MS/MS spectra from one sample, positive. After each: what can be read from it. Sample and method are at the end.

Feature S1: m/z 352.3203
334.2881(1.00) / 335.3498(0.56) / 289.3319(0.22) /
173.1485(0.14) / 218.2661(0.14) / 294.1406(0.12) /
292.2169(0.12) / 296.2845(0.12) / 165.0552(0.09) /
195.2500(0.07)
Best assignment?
Best ion formula, uncertain: C20H43NNaO2+. This ion alone may not settle the call. Much of the strong signal is not assigned to this ion. RT 26.5 min.

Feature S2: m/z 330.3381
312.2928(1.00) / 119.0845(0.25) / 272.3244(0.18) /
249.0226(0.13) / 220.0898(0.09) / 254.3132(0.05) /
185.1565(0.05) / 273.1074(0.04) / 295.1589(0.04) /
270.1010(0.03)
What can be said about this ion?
Best ion formula, uncertain: C20H44NO2+. Much of the strong signal is not assigned to this ion. RT 26.5 min.

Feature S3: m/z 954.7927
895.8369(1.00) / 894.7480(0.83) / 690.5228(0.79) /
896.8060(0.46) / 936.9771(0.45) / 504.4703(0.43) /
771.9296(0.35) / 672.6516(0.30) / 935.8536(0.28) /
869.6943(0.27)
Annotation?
Best ion formula, uncertain: C56H109NO8P+. This ion alone may not settle the call. RT 26.5 min.

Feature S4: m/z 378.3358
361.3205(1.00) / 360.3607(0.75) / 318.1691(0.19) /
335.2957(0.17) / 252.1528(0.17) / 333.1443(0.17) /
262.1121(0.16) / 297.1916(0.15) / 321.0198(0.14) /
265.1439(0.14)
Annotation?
Best ion formula, uncertain: C22H45NNaO2+. This ion alone may not settle the call. Much of the strong signal is not assigned to this ion. RT 26.5 min.

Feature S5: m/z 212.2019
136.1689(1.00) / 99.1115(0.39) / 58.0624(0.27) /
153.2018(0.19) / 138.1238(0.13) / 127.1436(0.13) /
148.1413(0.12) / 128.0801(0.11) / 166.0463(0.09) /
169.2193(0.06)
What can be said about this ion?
Best ion formula, uncertain: C13H26NO+. This scan alone may not settle the call. Much of the strong signal is not assigned to this ion. RT 26.5 min.

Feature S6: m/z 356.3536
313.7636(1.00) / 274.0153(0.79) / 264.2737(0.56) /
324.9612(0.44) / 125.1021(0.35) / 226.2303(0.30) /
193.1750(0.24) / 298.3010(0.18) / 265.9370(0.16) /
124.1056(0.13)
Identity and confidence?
The ion is C22H46NO2+. Much of the strong signal is not assigned to this ion. RT 26.6 min.

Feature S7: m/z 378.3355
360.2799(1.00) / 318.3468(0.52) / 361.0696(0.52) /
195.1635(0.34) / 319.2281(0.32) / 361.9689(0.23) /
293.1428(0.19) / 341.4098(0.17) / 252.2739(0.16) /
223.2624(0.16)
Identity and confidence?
The ion is C22H45NNaO2+. This ion alone may not settle the call. Much of the strong signal is not assigned to this ion. RT 26.7 min.

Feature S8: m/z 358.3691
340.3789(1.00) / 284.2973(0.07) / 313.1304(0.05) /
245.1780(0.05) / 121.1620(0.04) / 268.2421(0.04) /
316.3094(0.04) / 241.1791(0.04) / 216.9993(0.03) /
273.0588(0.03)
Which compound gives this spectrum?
Best ion formula, uncertain: C22H48NO2+. RT 26.7 min.

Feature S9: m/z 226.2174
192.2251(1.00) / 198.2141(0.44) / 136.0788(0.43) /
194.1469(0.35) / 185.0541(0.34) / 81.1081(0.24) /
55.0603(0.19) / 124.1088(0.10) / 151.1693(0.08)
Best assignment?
Best ion formula, uncertain: C14H28NO+. This scan alone may not settle the call. Much of the strong signal is not assigned to this ion. RT 26.8 min.

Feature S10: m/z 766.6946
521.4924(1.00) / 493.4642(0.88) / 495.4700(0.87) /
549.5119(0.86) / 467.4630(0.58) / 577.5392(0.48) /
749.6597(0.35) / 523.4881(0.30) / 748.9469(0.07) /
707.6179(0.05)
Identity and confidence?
The ion is C47H92NO6+. RT 26.8 min.

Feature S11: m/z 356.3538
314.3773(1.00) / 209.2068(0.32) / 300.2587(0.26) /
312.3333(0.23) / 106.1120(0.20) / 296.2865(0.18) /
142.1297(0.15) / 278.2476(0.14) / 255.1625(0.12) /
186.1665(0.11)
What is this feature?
The ion is C22H46NO2+. Much of the strong signal is not assigned to this ion. RT 26.8 min.

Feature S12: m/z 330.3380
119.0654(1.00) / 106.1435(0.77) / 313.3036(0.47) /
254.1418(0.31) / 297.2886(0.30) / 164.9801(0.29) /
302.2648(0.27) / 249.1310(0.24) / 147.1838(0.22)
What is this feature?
Best ion formula, uncertain: C20H44NO2+. Much of the strong signal is not assigned to this ion. RT 26.8 min.

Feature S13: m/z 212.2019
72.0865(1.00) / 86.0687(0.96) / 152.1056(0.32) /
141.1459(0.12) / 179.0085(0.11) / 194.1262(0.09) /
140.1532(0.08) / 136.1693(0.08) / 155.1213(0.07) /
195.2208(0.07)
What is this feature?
Best ion formula, uncertain: C13H26NO+. This scan alone may not settle the call. Much of the strong signal is not assigned to this ion. RT 26.9 min.

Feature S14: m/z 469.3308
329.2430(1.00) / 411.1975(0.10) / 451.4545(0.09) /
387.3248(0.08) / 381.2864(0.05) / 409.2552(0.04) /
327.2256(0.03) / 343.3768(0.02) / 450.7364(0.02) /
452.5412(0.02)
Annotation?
Best ion formula, uncertain: C28H46NaO4+. This scan alone may not settle the call. RT 26.9 min.

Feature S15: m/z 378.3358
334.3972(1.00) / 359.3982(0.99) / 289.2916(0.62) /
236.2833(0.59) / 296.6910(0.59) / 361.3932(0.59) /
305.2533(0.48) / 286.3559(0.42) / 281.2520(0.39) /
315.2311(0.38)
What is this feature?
The ion is C22H45NNaO2+. This ion alone may not settle the call. Much of the strong signal is not assigned to this ion. RT 26.9 min.

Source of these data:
Organism: Homo sapiens
Instrument: LTQ Orbitrap Velos
Preparation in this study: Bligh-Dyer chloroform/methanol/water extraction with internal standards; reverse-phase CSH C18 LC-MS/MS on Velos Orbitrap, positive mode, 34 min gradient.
Run details: strain: HEK293T; treatment: GFP plasmid; material: cells; time: 48 h
Data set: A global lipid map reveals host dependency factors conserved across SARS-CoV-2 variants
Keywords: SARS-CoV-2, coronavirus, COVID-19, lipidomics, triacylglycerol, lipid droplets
